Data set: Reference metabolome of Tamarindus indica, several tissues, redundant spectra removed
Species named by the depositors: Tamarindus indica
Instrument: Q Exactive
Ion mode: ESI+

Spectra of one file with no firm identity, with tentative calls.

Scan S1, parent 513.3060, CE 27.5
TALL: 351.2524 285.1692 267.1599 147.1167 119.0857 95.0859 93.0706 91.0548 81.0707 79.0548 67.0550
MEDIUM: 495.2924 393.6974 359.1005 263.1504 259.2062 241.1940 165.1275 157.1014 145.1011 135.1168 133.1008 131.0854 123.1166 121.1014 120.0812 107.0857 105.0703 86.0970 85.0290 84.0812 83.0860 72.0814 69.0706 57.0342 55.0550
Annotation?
Small ions: 165.1275 C11H17O+, 157.1014 C12H13+, 147.1167 C11H15+, 145.1011 C11H13+, 135.1168 C10H15+, 131.0854 C10H11+, 123.1166 C9H15+, 121.1014 C9H13+, 120.0812 C8H10N+, 119.0857 C9H11+, 107.0857 C8H11+, 105.0703 C8H9+, 95.0859 C7H11+, 91.0548 C7H7+, 86.0970 C5H12N+, 84.0812 C5H10N+, 83.0860 C6H11+, 79.0548 C6H7+. Commonly read as 120.0812 (phenylalanine immonium), 91.0548 (benzyl or tropylium), 86.0970 (leucine or isoleucine immonium), though other structures fit.

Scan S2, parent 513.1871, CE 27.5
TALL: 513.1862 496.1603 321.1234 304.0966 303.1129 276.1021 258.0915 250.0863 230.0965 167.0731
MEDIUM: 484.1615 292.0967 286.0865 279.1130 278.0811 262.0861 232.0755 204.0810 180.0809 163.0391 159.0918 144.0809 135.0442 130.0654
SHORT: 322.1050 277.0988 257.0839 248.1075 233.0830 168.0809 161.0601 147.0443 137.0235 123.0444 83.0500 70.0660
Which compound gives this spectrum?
Mass differences fit NH3 to 496.1603. Tentative formulas, best first: C26H29N2O9+ 0.79; C27H33N2O4S2+ 0.18. Under C26H29N2O9+: fragments: 496.1603 C26H26NO9+, 484.1615 C25H26NO9+, 321.1234 C19H17N2O3+, 304.0966 C19H14NO3+, 303.1129 C19H15N2O2+, 292.0967 C18H14NO3+, 286.0865 C19H12NO2+, 279.1130 C17H15N2O2+, 278.0811 C17H12NO3+, 276.1021 C18H14NO2+, 262.0861 C17H12NO2+, 258.0915 C18H12NO+, 250.0863 C16H12NO2+, 248.1075 C17H14NO+, 232.0755 C16H10NO+, 230.0965 C17H12N+, 204.0810 C15H10N+, 180.0809 C13H10N+, 168.0809 C12H10N+, 163.0391 C9H7O3+, 161.0601 C10H9O2+, 159.0918 C10H11N2+, 147.0443 C9H7O2+, 144.0809 C10H10N+, 137.0235 C7H5O3+, 135.0442 C8H7O2+, 130.0654 C9H8N+, 123.0444 C7H7O2+, 83.0500 C5H7O+, 70.0660 C4H8N+.

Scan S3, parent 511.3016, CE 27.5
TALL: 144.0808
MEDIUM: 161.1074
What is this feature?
Small ions: 161.1074 C10H13N2+, 144.0808 C10H10N+. Tentative formulas, best first: C26H43N2O8+ 0.33.

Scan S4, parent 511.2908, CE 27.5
TALL: 275.2008 [C18H27O2+] 133.1014 [C10H13+] 119.0859 [C9H11+] 105.0704 [C8H9+] 93.0705 [C7H9+] 91.0548 [C7H7+] 81.0706 [C6H9+] 81.0343 [C5H5O+] 79.0550 [C6H7+] 67.0551 [C5H7+]
MEDIUM: 349.2381 [C21H33O4+ loss of C6H10O5] 179.1431 [C12H19O+] 159.1168 [C12H15+] 147.1170 [C11H15+] 145.1015 [C11H13+] 135.1171 [C10H15+] 131.0858 [C10H11+] 121.1012 [C9H13+] 117.0700 [C9H9+] 109.1016 [C8H13+] 107.0861 [C8H11+] 107.0496 [C7H7O+] 97.0653 [C6H9O+] 97.0290 [C5H5O2+] 95.0861 [C7H11+] 95.0497 [C6H7O+] 85.0292 [C4H5O2+] 83.0498 [C5H7O+] 73.0291 [C3H5O2+] 71.0498 [C4H7O+] 69.0707 [C5H9+] 69.0343 [C4H5O+] 61.0293 [C2H5O2+] 57.0343 [C3H5O+] 55.0552 [C4H7+] 55.0186 [C3H3O+]
What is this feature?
Best ion formula, uncertain: C27H43O9+.

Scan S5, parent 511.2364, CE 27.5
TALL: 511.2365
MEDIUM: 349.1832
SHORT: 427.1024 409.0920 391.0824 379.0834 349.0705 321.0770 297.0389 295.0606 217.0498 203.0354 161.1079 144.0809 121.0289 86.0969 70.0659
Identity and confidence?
Mass differences fit C6H10O5 to 349.1832. Small ions: 161.1079 C10H13N2+, 144.0809 C10H10N+, 86.0969 C5H12N+.

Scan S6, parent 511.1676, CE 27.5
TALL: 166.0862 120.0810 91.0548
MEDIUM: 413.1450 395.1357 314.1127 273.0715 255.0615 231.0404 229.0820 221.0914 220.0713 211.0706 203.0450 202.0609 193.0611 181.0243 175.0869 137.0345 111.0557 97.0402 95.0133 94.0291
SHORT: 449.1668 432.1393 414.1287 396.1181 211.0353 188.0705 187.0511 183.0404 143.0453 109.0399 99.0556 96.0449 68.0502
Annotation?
Small ions: 143.0453 C5H7N2O3+, 137.0345 C6H5N2O2+, 120.0810 C8H10N+, 111.0557 C5H7N2O+, 109.0399 C5H5N2O+, 99.0556 C4H7N2O+, 97.0402 C4H5N2O+, 96.0449 C5H6NO+, 95.0133 C5H3O2+, 94.0291 C5H4NO+, 91.0548 C7H7+. Commonly read as 120.0810 (phenylalanine immonium), 91.0548 (benzyl or tropylium), though other structures fit.

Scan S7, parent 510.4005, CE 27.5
TALL: 85.1019 [C6H13+] 71.0863 [C5H11+] 57.0708 [C4H9+]
MEDIUM: 213.2215 [C14H29O+] 99.1173 [C7H15+] 73.0292 [C3H5O2+] 59.0501 [C3H7O+]
SHORT: 271.2636 [C17H35O2+] 243.2320 [C15H31O2+] 205.1075 [C9H17O5+] 195.1233 [C8H19O5+] 155.1795 [C11H23+] 117.0914 [C6H13O2+] 89.0604 [C4H9O2+] 70.0895
Annotation?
Likely formula C26H52O8 ([M+NH4]+, ion C26H56NO8+).

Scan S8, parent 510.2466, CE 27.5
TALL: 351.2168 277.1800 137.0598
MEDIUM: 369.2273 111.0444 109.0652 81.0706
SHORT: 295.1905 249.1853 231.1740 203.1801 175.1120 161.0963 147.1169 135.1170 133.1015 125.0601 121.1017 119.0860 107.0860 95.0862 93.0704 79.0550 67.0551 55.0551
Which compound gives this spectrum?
Mass differences fit C2H8NO4P to 369.2273. Tentative formulas, best first: C22H41NO10P+ 0.78; C27H37NNaO7+ 0.19. Under C22H41NO10P+: fragment formulas: 369.2273 C20H33O6+, 351.2168 C20H31O5+, 295.1905 C17H27O4+, 277.1800 C17H25O3+, 249.1853 C16H25O2+, 231.1740 C16H23O+, 203.1801 C15H23+, 175.1120 C12H15O+, 161.0963 C11H13O+, 147.1169 C11H15+, 137.0598 C8H9O2+, 135.1170 C10H15+, 133.1015 C10H13+, 125.0601 C7H9O2+, 121.1017 C9H13+, 119.0860 C9H11+, 111.0444 C6H7O2+, 109.0652 C7H9O+, 107.0860 C8H11+, 95.0862 C7H11+, 93.0704 C7H9+, 81.0706 C6H9+, 79.0550 C6H7+, 67.0551 C5H7+, 55.0551 C4H7+.

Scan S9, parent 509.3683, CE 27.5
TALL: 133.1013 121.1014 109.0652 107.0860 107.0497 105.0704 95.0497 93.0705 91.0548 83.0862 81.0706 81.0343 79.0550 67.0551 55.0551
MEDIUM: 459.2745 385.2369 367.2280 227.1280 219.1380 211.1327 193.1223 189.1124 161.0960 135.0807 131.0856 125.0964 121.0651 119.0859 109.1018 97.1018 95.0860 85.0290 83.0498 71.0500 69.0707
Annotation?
Small ions: 161.0960 C11H13O+, 135.0807 C9H11O+, 133.1013 C10H13+, 131.0856 C10H11+, 125.0964 C8H13O+, 121.1014 C9H13+, 121.0651 C8H9O+, 119.0859 C9H11+, 109.1018 C8H13+, 109.0652 C7H9O+, 107.0860 C8H11+, 107.0497 C7H7O+, 105.0704 C8H9+, 97.1018 C7H13+, 95.0860 C7H11+, 95.0497 C6H7O+, 91.0548 C7H7+, 85.0290 C4H5O2+. Commonly read as 91.0548 (benzyl or tropylium), though other structures fit.

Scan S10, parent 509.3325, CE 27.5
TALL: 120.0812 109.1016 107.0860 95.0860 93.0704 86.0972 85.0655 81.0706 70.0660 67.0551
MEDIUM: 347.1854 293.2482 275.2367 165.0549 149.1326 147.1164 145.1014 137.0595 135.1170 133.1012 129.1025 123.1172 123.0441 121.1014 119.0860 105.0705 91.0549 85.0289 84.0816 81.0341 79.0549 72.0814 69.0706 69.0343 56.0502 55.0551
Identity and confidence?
Small ions: 149.1326 C11H17+, 145.1014 C11H13+, 135.1170 C10H15+, 133.1012 C10H13+, 129.1025 C6H13N2O+, 123.1172 C9H15+, 123.0441 C7H7O2+, 121.1014 C9H13+, 120.0812 C8H10N+, 119.0860 C9H11+, 109.1016 C8H13+, 107.0860 C8H11+, 95.0860 C7H11+, 93.0704 C7H9+, 85.0289 C4H5O2+, 81.0341 C5H5O+. Commonly read as 120.0812 (phenylalanine immonium), though other structures fit.

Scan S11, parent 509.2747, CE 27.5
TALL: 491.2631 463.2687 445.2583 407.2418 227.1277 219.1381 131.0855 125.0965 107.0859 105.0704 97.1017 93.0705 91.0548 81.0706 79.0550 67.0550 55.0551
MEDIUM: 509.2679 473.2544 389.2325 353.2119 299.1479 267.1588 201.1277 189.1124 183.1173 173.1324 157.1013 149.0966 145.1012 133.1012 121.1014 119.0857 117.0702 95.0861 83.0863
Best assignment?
Mass differences fit 2 H2O to 473.2544, CH2O2 + H2O to 445.2583. Small ions: 173.1324 C13H17+, 157.1013 C12H13+, 149.0966 C10H13O+, 145.1012 C11H13+, 133.1012 C10H13+, 131.0855 C10H11+, 125.0965 C8H13O+, 121.1014 C9H13+, 119.0857 C9H11+, 117.0702 C9H9+, 107.0859 C8H11+, 105.0704 C8H9+, 97.1017 C7H13+, 95.0861 C7H11+, 93.0705 C7H9+, 91.0548 C7H7+. Commonly read as 91.0548 (benzyl or tropylium), though other structures fit.

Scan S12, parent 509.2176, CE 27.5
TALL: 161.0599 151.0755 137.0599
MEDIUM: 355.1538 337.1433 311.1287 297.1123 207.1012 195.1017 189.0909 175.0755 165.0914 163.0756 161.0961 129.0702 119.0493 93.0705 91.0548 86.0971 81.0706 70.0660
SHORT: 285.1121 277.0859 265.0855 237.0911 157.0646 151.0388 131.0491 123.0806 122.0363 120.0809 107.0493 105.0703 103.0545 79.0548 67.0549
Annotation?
Small ions: 165.0914 C10H13O2+, 161.0961 C11H13O+, 157.0646 C11H9O+, 151.0755 C9H11O2+, 151.0388 C8H7O3+, 137.0599 C8H9O2+, 131.0491 C9H7O+, 129.0702 C10H9+, 123.0806 C8H11O+, 120.0809 C8H10N+, 107.0493 C7H7O+, 105.0703 C8H9+, 103.0545 C8H7+, 91.0548 C7H7+, 79.0548 C6H7+. Commonly read as 91.0548 (benzyl or tropylium), though other structures fit.

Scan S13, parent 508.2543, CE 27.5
TALL: 508.2545 [C26H38NO9+ (precursor)] 138.0550 [C7H8NO2+]
Best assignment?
Best ion formula, uncertain: C26H38NO9+.

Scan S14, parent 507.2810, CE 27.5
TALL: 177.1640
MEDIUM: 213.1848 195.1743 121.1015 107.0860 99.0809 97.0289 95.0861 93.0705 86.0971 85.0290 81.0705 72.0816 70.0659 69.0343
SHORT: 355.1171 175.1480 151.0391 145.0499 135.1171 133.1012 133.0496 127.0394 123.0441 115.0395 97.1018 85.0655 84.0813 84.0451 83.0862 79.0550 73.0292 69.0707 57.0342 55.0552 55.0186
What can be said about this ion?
Small ions: 145.0499 C6H9O4+, 135.1171 C10H15+, 133.0496 C5H9O4+, 127.0394 C6H7O3+, 123.0441 C7H7O2+, 121.1015 C9H13+, 115.0395 C5H7O3+, 107.0860 C8H11+, 99.0809 C6H11O+, 97.0289 C5H5O2+, 95.0861 C7H11+, 85.0290 C4H5O2+, 84.0813 C5H10N+.

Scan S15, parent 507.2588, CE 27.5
TALL: 227.1278 [C12H19O4+] 163.1118 [C11H15O+] 93.0704 [C7H9+]
MEDIUM: 507.2586 [C27H39O9+ (precursor)] 181.1223 [C11H17O2+] 145.1013 [C11H13+] 135.1169 [C10H15+] 133.1012 [C10H13+] 121.1014 [C9H13+] 119.0858 [C9H11+] 117.0701 [C9H9+] 107.0860 [C8H11+] 105.0703 [C8H9+] 95.0861 [C7H11+] 91.0548 [C7H7+] 83.0861 [C6H11+] 81.0705 [C6H9+] 79.0549 [C6H7+] 67.0550 [C5H7+] 55.0551 [C4H7+]
SHORT: 225.1118 [C12H17O4+] 189.0912 [C12H13O2+] 179.1067 [C11H15O2+] 161.0961 [C11H13O+] 151.1117 [C10H15O+] 121.0651 [C8H9O+] 109.1016 [C8H13+] 109.0289 [C6H5O2+] 107.0496 [C7H7O+] 99.0083 [C4H3O3+] 97.0654 [C6H9O+] 97.0289 [C5H5O2+] 95.0498 [C6H7O+] 83.0499 [C5H7O+] 69.0707 [C5H9+] 55.0186 [C3H3O+]
Identity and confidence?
Best ion formula, uncertain: C27H39O9+.

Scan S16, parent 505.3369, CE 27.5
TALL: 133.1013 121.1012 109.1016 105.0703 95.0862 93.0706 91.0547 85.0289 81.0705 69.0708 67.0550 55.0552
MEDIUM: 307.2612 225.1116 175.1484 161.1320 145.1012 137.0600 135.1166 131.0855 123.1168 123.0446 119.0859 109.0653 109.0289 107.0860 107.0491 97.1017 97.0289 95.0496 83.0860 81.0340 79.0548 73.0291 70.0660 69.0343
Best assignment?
Small ions: 145.1012 C11H13+, 137.0600 C8H9O2+, 135.1166 C10H15+, 133.1013 C10H13+, 131.0855 C10H11+, 123.1168 C9H15+, 123.0446 C7H7O2+, 121.1012 C9H13+, 119.0859 C9H11+, 109.1016 C8H13+, 109.0653 C7H9O+, 109.0289 C6H5O2+, 107.0860 C8H11+, 107.0491 C7H7O+, 105.0703 C8H9+, 97.1017 C7H13+, 97.0289 C5H5O2+, 95.0496 C6H7O+, 91.0547 C7H7+, 85.0289 C4H5O2+, 83.0860 C6H11+, 81.0340 C5H5O+, 79.0548 C6H7+. Commonly read as 91.0547 (benzyl or tropylium), though other structures fit.
